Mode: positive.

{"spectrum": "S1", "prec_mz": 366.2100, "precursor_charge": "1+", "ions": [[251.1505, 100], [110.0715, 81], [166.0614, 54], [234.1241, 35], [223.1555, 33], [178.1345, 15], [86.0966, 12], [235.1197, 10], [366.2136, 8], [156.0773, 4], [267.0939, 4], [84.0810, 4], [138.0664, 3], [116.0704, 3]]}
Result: Fragments with one fitting formula: 110.0715 C5H8N3+, 86.0966 C5H12N+. Eluted at 0.8 min.

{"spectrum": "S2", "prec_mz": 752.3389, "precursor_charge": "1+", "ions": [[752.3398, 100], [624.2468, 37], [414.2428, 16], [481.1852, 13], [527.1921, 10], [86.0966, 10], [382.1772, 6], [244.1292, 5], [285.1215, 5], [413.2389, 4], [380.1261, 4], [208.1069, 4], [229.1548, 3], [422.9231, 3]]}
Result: Tentative composition C35H51N7NaO8S+. A better scan would help confirm this. Eluted at 2.6 min.
Peak assignments: 752.3398 = precursor; 285.1215 = C14H18N2NaO3+; 229.1548 = C11H21N2O3+; 86.0966 = C5H12N+
Chance of each structure for C35H51N7O8S [M+Na]+: CSCCC(NC(=O)C1CCC(=O)N1)C(=O)N1CCCC1C(=O)NC(Cc1ccccc1)C(=O)N1CCCC1C(=O)NC(CCCCN)C(=O)O (in silico): 12%; not listed: 88%

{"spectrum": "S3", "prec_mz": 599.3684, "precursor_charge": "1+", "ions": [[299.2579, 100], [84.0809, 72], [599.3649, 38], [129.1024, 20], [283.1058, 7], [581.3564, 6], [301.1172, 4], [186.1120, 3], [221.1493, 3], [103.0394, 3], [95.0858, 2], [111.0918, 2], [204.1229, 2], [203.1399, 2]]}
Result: Fragments with one fitting formula: 129.1024 C6H13N2O+, 84.0809 C5H10N+. Eluted at 4.6 min.

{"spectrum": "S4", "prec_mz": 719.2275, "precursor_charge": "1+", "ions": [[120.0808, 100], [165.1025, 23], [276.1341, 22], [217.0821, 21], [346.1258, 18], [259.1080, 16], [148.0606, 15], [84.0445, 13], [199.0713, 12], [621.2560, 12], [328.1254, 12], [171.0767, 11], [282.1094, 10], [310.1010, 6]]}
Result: [M+H]+ of C27H39N6O15P; a weak lead is NC(=O)CCC(NC(=O)C(N)Cc1ccccc1)C(=O)NC(COP(=O)(O)O)C(=O)NC(CCC(=O)O)C(=O)NC(CCC(=O)O)C(=O)O or something close to it. Eluted at 0.7 min.
Peak assignments: 310.1010 = C6H21N3O9P+; 276.1341 = C14H18N3O3+; 217.0821 = C8H13N2O5+; 171.0767 = C7H11N2O3+; 165.1025 = C9H13N2O+; 148.0606 = C5H10NO4+; 120.0808 = C8H10N+; 84.0445 = C4H6NO+
Chance of each structure for C27H39N6O15P [M+H]+: NC(=O)CCC(NC(=O)C(N)Cc1ccccc1)C(=O)NC(COP(=O)(O)O)C(=O)NC(CCC(=O)O)C(=O)NC(CCC(=O)O)C(=O)O: 26%; not listed: 74%

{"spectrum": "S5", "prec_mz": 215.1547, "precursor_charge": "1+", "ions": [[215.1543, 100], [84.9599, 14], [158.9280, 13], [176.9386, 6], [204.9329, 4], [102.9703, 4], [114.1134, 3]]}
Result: Likely inorganic or metal-containing ion. Eluted at 8.1 min.

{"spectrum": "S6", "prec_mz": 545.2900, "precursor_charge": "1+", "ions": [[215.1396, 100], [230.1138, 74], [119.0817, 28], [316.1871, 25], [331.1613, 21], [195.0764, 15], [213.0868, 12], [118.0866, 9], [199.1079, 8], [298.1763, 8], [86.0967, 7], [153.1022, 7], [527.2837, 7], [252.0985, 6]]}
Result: Fragments with one fitting formula: 153.1022 C8H13N2O+, 119.0817 C4H11N2O2+, 118.0866 C5H12NO2+, 86.0967 C5H12N+. Eluted at 1.1 min.

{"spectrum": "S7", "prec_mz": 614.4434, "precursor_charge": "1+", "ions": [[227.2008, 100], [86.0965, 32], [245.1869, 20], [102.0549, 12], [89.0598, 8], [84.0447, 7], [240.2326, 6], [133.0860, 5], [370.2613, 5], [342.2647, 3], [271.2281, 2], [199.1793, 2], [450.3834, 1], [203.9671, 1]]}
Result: Fragments with one fitting formula: 133.0860 C6H13O3+, 102.0549 C4H8NO2+, 89.0598 C4H9O2+, 86.0965 C5H12N+, 84.0447 C4H6NO+. Eluted at 5.3 min.

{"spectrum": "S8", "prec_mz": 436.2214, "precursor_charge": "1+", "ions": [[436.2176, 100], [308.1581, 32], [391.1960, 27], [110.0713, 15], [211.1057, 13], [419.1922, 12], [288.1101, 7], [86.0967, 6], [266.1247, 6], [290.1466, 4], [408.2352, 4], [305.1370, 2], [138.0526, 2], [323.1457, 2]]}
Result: Fragments with one fitting formula: 110.0713 C5H8N3+, 86.0967 C5H12N+. Eluted at 1.1 min.

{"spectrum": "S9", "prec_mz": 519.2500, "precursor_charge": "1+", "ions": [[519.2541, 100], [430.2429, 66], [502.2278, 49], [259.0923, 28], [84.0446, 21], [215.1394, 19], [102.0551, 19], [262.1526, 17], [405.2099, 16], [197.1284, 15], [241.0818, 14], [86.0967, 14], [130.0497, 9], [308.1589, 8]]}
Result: Fragments with one fitting formula: 130.0497 C5H8NO3+, 102.0551 C4H8NO2+, 86.0967 C5H12N+, 84.0446 C4H6NO+. Eluted at 1.6 min.

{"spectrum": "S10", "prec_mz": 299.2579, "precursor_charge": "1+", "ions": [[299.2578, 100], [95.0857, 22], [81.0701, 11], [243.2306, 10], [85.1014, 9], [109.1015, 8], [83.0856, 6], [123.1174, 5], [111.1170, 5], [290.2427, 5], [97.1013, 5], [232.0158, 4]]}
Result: A weak lead: MG 15:0, C18H36O4, [M+H-H2O]+. Eluted at 6.0 min.
Peak assignments: 299.2578 = precursor; 123.1174 = C9H15+; 111.1170 = C8H15+; 109.1015 = C8H13+; 97.1013 = C7H13+; 95.0857 = C7H11+; 85.1014 = C6H13+; 83.0856 = C6H11+; 81.0701 = C6H9+

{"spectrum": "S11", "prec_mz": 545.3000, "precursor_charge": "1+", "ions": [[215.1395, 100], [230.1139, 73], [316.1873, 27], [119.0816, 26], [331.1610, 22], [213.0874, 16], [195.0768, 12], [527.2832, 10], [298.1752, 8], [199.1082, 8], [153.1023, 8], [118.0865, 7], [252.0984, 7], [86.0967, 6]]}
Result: Fragments with one fitting formula: 153.1023 C8H13N2O+, 119.0816 C4H11N2O2+, 118.0865 C5H12NO2+, 86.0967 C5H12N+. Eluted at 1.0 min.

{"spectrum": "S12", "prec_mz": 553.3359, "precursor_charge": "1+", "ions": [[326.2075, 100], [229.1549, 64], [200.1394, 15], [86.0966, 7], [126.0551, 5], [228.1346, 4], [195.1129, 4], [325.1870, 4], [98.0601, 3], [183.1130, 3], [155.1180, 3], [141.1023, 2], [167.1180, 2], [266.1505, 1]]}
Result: [M+H]+ of C26H44N6O7; a weak lead is CCC(C)C(NC(=O)C(N)CC(N)=O)C(=O)N1CCCC1C(=O)N1CCCC1C(=O)NC(CC(C)C)C(=O)O or something close to it. Eluted at 2.5 min.
Peak assignments: 326.2075 = C16H28N3O4+; 229.1549 = C11H21N2O3+; 228.1346 = C10H18N3O3+; 200.1394 = C9H18N3O2+; 195.1129 = C10H15N2O2+; 126.0551 = C6H8NO2+; 86.0966 = C5H12N+
Chance of each structure for C26H44N6O7 [M+H]+: CCC(C)C(NC(=O)C(N)CC(N)=O)C(=O)N1CCCC1C(=O)N1CCCC1C(=O)NC(CC(C)C)C(=O)O: 30%; CCC(C)C(NC(=O)C1CCCN1C(=O)C1CCCN1C(=O)C(NC(=O)C(N)CC(N)=O)C(C)CC)C(=O)O (in silico): 10%; not listed: 60%

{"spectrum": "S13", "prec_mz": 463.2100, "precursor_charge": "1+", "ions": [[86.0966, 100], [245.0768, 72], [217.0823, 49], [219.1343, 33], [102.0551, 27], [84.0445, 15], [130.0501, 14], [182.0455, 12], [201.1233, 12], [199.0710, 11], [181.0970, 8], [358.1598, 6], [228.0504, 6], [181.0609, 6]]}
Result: Fragments with one fitting formula: 130.0501 C5H8NO3+, 102.0551 C4H8NO2+, 86.0966 C5H12N+, 84.0445 C4H6NO+. Eluted at 0.6 min.

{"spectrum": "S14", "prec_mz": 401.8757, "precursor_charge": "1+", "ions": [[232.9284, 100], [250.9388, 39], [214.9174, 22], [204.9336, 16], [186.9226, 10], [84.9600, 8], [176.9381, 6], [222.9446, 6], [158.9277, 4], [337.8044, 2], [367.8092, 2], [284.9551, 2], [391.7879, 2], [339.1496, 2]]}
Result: Likely inorganic or metal-containing ion. Eluted at 7.8 min.

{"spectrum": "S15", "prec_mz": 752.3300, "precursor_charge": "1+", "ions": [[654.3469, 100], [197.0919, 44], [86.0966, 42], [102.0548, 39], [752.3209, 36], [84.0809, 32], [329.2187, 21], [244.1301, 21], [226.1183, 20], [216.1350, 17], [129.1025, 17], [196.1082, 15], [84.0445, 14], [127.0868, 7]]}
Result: Fragments with one fitting formula: 129.1025 C6H13N2O+, 127.0868 C6H11N2O+, 102.0548 C4H8NO2+, 86.0966 C5H12N+, 84.0809 C5H10N+, 84.0445 C4H6NO+. Eluted at 1.8 min.

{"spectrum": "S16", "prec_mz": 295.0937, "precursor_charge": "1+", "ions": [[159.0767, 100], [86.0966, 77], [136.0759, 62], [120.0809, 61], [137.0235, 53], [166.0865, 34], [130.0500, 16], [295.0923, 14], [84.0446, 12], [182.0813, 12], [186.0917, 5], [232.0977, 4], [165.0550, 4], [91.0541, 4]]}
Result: Likely formula C13H14N2O6 ([M+H]+, ion C13H15N2O6+). Eluted at 1.5 min.
Peak assignments: 295.0923 = precursor; 186.0917 = C12H12NO+; 182.0813 = C9H12NO3+; 166.0865 = C9H12NO2+; 165.0550 = C9H9O3+; 159.0767 = C6H11N2O3+; 137.0235 = C7H5O3+; 136.0759 = C8H10NO+; 130.0500 = C5H8NO3+; 120.0809 = C8H10N+; 84.0446 = C4H6NO+

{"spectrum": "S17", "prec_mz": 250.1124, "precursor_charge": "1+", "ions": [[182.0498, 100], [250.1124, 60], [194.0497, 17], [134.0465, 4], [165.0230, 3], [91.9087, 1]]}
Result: [M+H]+ of C11H15N5S; best candidate, uncertain: N-(3-methylbut-2-enyl)-2-methylsulfanyl-7H-purin-6-amine, CSc1nc(NCC=C(C)C)c2[nH]cnc2n1. Eluted at 3.6 min.
Peak assignments: 250.1124 = precursor; 194.0497 = C7H8N5S+ (loss of C4H8); 182.0498 = C6H8N5S+ (loss of C5H8)
Chance of each structure for C11H15N5S [M+H]+: N-(3-methylbut-2-enyl)-2-methylsulfanyl-7H-purin-6-amine, CSc1nc(NCC=C(C)C)c2[nH]cnc2n1: 61%; not listed: 39%

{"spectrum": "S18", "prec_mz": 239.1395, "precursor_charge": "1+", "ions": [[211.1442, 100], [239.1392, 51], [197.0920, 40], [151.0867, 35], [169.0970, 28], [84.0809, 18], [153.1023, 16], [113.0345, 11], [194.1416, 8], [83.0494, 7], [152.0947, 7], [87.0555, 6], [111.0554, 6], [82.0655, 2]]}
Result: Likely formula C12H18N2O3 ([M+H]+, ion C12H19N2O3+). Eluted at 4.3 min.
Peak assignments: 239.1392 = precursor; 211.1442 = C11H19N2O2+ (loss of CO); 197.0920 = C9H13N2O3+ (loss of C3H6); 169.0970 = C8H13N2O2+ (loss of C4H6O); 153.1023 = C8H13N2O+ (loss of C4H6O2); 151.0867 = C8H11N2O+ (loss of C4H8O2); 113.0345 = C4H5N2O2+; 111.0554 = C5H7N2O+; 87.0555 = C3H7N2O+; 84.0809 = C5H10N+; 83.0494 = C5H7O+
Chance of each structure: Flutimide, CC(C)C=C1N=C(CC(C)C)C(=O)N(O)C1=O as [M+H]+: 38%; CC(C)CC1=[N+]([O-])C(=O)C(CC(C)C)N(O)C1=O as [M+H-H2O]+: 6%; not listed: 56%

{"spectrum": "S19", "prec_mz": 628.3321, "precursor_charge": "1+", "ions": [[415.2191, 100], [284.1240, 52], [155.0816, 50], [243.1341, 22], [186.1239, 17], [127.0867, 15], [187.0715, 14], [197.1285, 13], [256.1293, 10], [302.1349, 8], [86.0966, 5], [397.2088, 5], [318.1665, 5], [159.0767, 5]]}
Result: Likely formula C27H45N7O10 ([M+H]+, ion C27H46N7O10+). Eluted at 2.1 min.
Peak assignments: 415.2191 = C18H31N4O7+; 302.1349 = C12H20N3O6+; 284.1240 = C12H18N3O5+; 256.1293 = C11H18N3O4+; 243.1341 = C11H19N2O4+; 197.1285 = C10H17N2O2+; 187.0715 = C7H11N2O4+; 186.1239 = C8H16N3O2+; 159.0767 = C6H11N2O3+; 155.0816 = C7H11N2O2+; 127.0867 = C6H11N2O+; 86.0966 = C5H12N+

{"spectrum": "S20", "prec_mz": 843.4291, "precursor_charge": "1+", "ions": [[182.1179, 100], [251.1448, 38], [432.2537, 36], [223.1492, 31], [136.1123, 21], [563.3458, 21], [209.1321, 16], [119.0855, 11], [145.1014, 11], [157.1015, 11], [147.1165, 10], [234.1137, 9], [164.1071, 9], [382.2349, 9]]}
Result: Tentative composition C44H63N2O14+. Eluted at 4.4 min.
Peak assignments: 563.3458 = C31H49NO8+•; 432.2537 = C28H34NO3+; 223.1492 = C17H19+; 209.1321 = C16H17+; 182.1179 = C10H16NO2+; 164.1071 = C10H14NO+; 157.1015 = C12H13+; 147.1165 = C11H15+; 145.1014 = C11H13+; 136.1123 = C9H14N+; 119.0855 = C9H11+

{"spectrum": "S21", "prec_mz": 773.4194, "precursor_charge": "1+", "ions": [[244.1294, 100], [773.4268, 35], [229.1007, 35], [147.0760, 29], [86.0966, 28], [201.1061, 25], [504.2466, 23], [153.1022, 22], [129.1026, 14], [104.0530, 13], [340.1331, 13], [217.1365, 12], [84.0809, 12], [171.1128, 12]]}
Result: Fragments with one fitting formula: 171.1128 C8H15N2O2+, 153.1022 C8H13N2O+, 147.0760 C5H11N2O3+, 129.1026 C6H13N2O+, 86.0966 C5H12N+, 84.0809 C5H10N+. Eluted at 2.2 min.

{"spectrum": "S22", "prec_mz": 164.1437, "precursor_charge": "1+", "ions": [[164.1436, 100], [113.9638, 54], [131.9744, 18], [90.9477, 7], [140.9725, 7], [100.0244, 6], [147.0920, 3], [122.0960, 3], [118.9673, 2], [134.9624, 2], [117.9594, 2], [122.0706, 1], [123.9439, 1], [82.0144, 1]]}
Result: Tentative composition C11H18N+. The call may need more than this one scan. Eluted at 7.8 min.

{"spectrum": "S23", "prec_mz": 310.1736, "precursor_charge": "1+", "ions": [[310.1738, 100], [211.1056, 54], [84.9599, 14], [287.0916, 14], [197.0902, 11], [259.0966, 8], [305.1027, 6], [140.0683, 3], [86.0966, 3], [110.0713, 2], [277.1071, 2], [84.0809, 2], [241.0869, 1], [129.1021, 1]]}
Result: Tentative composition C13H25N3NaO4+. Eluted at 1.8 min.
Peak assignments: 310.1738 = precursor; 211.1056 = C8H16N2NaO3+ (loss of C5H9NO); 197.0902 = C7H14N2NaO3+; 140.0683 = C5H11NNaO2+; 86.0966 = C5H12N+

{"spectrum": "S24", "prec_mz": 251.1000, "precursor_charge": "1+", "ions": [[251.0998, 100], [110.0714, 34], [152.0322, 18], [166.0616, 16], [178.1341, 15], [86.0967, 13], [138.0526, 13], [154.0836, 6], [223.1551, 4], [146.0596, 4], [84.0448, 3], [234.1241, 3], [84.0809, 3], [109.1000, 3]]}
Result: Likely formula C10H16N2O4 ([M+Na]+, ion C10H16N2NaO4+). Eluted at 0.9 min.

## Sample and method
Listed for the study as a whole: Pseudomonas, Bacillus
Acquired on: Q Exactive
Run details: time: 48 hours
Dataset: Pseud Bac timecourse
